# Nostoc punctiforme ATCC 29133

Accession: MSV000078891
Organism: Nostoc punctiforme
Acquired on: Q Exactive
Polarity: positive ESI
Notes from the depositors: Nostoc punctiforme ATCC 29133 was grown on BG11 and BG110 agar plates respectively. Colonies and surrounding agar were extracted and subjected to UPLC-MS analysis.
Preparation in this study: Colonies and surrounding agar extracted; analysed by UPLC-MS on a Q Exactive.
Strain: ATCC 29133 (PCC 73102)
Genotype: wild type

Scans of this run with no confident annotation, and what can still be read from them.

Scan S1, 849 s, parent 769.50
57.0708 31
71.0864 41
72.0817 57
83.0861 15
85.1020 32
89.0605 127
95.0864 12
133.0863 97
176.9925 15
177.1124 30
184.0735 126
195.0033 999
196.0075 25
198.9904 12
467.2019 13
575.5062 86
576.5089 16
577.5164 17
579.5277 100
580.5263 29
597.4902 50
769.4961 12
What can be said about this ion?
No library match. Formula: undetermined. Small ions: 133.0863 C6H13O3+, 89.0605 C4H9O2+, 72.0817 C4H10N+.

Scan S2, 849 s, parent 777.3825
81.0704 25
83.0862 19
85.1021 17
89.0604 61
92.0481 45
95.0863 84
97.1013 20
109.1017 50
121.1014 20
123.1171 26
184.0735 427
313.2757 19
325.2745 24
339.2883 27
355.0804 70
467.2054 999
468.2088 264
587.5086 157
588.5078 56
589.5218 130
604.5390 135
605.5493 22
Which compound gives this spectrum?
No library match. Formula: undetermined. Small ions: 109.1017 C8H13+, 95.0863 C7H11+, 89.0604 C4H9O2+.

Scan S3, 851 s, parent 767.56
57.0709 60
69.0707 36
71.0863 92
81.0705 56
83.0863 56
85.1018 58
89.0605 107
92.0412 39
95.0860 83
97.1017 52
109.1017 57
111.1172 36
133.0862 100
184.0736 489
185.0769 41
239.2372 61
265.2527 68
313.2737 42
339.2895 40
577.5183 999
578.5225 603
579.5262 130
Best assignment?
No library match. Formula: undetermined. Small ions: 133.0862 C6H13O3+, 109.1017 C8H13+, 97.1017 C7H13+, 95.0860 C7H11+, 89.0605 C4H9O2+, 85.1018 C6H13+, 83.0863 C6H11+, 81.0705 C6H9+, 71.0863 C5H11+.

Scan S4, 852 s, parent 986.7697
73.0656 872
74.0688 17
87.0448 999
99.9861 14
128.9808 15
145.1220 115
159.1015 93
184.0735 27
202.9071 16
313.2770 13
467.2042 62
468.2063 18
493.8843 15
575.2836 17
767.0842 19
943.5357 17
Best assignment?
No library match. Formula: undetermined. Small ions: 87.0448 C4H7O2+, 73.0656 C4H9O+.

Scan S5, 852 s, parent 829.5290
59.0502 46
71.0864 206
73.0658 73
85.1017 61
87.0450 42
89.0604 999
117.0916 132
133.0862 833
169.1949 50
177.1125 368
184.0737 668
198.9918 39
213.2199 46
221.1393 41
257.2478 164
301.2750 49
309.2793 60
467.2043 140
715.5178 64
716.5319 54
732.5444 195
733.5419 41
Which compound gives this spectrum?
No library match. Formula: undetermined. Small ions: 133.0862 C6H13O3+, 117.0916 C6H13O2+, 89.0604 C4H9O2+, 85.1017 C6H13+, 73.0658 C4H9O+, 71.0864 C5H11+. Commonly read as 133.0862 (polyethylene glycol unit), 89.0604 (polyethylene glycol unit), though other structures fit.

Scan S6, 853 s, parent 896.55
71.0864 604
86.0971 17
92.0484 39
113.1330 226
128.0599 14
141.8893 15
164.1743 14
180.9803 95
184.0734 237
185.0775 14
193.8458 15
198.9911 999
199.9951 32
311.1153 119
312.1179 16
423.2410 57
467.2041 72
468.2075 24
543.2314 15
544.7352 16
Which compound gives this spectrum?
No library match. Formula: undetermined. Small ions: 113.1330 C8H17+, 71.0864 C5H11+.

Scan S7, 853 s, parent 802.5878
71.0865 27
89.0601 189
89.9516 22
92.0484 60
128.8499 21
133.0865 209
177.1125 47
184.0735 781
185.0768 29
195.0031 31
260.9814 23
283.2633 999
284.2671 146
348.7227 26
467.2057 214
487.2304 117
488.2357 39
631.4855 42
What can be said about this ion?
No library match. Formula: undetermined. Small ions: 133.0865 C6H13O3+, 89.0601 C4H9O2+. Commonly read as 133.0865 (polyethylene glycol unit), 89.0601 (polyethylene glycol unit), though other structures fit.

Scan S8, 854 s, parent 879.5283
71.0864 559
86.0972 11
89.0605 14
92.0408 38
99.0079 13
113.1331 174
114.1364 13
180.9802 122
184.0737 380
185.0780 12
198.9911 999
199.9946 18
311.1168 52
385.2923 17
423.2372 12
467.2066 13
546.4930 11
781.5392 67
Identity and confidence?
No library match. Formula: undetermined. Small ions: 113.1331 C8H17+, 71.0864 C5H11+.

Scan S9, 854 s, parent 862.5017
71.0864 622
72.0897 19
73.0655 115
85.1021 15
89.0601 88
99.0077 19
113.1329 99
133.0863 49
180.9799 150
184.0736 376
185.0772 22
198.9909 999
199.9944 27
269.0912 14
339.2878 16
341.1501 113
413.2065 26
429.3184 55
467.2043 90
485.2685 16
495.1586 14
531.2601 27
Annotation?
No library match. Formula: undetermined. Small ions: 113.1329 C8H17+, 89.0601 C4H9O2+, 73.0655 C4H9O+, 71.0864 C5H11+.

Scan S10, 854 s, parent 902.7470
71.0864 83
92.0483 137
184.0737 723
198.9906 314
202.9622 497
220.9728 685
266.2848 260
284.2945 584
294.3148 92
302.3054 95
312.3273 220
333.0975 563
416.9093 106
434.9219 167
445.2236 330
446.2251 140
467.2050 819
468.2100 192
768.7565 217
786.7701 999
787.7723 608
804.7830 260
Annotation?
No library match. Formula: undetermined. Small ions: 71.0864 C5H11+.

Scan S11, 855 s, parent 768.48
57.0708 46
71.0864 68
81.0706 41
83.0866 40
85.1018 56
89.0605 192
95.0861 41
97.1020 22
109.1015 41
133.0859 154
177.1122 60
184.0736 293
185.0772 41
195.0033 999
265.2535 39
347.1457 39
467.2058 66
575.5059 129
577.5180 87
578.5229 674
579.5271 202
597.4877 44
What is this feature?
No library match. Formula: undetermined. Small ions: 89.0605 C4H9O2+, 85.1018 C6H13+, 71.0864 C5H11+. Commonly read as 89.0605 (polyethylene glycol unit), though other structures fit.

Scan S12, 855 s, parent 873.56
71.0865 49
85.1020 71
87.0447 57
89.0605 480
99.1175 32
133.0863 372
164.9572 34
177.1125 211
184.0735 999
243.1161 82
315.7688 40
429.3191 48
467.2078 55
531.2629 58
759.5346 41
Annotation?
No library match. Formula: undetermined. Small ions: 133.0863 C6H13O3+, 89.0605 C4H9O2+, 87.0447 C4H7O2+, 85.1020 C6H13+. Commonly read as 133.0863 (polyethylene glycol unit), 89.0605 (polyethylene glycol unit), though other structures fit.

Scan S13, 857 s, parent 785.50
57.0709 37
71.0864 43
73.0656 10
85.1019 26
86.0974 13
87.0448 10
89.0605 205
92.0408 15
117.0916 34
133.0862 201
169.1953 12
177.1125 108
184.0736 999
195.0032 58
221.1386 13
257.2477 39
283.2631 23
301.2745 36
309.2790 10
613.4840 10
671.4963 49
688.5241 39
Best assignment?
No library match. Formula: undetermined. Small ions: 133.0862 C6H13O3+, 89.0605 C4H9O2+. Commonly read as 133.0862 (polyethylene glycol unit), 89.0605 (polyethylene glycol unit), though other structures fit.

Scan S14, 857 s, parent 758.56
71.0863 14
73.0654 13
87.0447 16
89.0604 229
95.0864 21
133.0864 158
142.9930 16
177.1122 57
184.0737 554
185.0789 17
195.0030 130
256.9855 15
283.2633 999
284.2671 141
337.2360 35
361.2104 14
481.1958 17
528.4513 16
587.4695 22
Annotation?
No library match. Formula: undetermined. Small ions: 133.0864 C6H13O3+, 89.0604 C4H9O2+. Commonly read as 133.0864 (polyethylene glycol unit), 89.0604 (polyethylene glycol unit), though other structures fit.

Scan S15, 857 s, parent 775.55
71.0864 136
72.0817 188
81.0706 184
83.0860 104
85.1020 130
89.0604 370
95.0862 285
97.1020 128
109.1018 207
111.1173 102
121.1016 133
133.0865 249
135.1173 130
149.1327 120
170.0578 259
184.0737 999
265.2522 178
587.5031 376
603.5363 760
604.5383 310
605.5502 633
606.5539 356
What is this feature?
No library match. Formula: undetermined. Small ions: 149.1327 C11H17+, 135.1173 C10H15+, 133.0865 C6H13O3+, 121.1016 C9H13+, 111.1173 C8H15+, 109.1018 C8H13+, 97.1020 C7H13+, 95.0862 C7H11+, 89.0604 C4H9O2+, 85.1020 C6H13+, 83.0860 C6H11+, 81.0706 C6H9+, 72.0817 C4H10N+, 71.0864 C5H11+. Commonly read as 133.0865 (polyethylene glycol unit), 89.0604 (polyethylene glycol unit), though other structures fit.

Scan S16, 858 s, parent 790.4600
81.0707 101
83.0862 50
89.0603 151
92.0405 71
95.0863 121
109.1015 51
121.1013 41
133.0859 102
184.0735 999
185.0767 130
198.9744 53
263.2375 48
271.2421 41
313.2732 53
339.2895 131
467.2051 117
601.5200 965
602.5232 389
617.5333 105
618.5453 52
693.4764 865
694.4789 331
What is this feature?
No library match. Formula: undetermined. Small ions: 109.1015 C8H13+, 95.0863 C7H11+, 89.0603 C4H9O2+, 81.0707 C6H9+. Commonly read as 89.0603 (polyethylene glycol unit), though other structures fit.

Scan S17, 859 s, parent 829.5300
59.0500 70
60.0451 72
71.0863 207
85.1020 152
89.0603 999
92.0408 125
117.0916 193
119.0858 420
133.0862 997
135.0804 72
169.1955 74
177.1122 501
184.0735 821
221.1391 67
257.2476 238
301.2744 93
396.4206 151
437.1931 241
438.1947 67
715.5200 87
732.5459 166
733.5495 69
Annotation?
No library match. Formula: undetermined. Small ions: 169.1955 C12H25+, 133.0862 C6H13O3+, 119.0858 C9H11+, 117.0916 C6H13O2+, 89.0603 C4H9O2+, 85.1020 C6H13+, 71.0863 C5H11+, 60.0451 C2H6NO+, 59.0500 C3H7O+. Commonly read as 133.0862 (polyethylene glycol unit), 89.0603 (polyethylene glycol unit), though other structures fit.

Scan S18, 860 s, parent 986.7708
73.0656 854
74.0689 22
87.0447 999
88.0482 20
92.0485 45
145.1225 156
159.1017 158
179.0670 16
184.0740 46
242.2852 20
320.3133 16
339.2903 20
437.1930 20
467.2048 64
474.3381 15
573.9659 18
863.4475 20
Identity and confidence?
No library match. Formula: undetermined. Small ions: 145.1225 C8H17O2+, 87.0447 C4H7O2+, 73.0656 C4H9O+.

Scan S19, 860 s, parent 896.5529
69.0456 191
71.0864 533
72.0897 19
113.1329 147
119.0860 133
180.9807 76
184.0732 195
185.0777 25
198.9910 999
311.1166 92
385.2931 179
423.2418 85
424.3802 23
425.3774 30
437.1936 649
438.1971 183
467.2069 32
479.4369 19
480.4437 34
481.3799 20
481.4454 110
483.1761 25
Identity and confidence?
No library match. Formula: undetermined. Small ions: 119.0860 C9H11+, 113.1329 C8H17+, 71.0864 C5H11+, 69.0456 C3H5N2+.

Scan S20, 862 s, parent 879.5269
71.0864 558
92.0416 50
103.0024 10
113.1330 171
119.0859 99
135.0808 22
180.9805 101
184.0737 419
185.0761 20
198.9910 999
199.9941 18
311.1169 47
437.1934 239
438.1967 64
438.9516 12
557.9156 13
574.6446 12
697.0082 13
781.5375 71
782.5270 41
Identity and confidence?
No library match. Formula: undetermined. Small ions: 119.0859 C9H11+, 113.1330 C8H17+, 71.0864 C5H11+.

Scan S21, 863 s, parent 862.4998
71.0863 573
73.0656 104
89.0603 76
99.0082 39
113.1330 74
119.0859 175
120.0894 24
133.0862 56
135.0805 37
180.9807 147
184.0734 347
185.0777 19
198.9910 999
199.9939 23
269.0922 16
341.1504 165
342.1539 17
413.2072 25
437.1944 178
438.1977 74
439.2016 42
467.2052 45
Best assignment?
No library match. Formula: undetermined. Small ions: 133.0862 C6H13O3+, 119.0859 C9H11+, 113.1330 C8H17+, 89.0603 C4H9O2+, 73.0656 C4H9O+, 71.0863 C5H11+.

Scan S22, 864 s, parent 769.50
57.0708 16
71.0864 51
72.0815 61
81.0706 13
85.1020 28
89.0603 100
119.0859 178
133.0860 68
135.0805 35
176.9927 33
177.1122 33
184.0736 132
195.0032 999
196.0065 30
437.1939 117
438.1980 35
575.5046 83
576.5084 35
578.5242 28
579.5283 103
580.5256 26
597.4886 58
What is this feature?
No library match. Formula: undetermined. Small ions: 119.0859 C9H11+, 89.0603 C4H9O2+, 72.0815 C4H10N+, 71.0864 C5H11+.
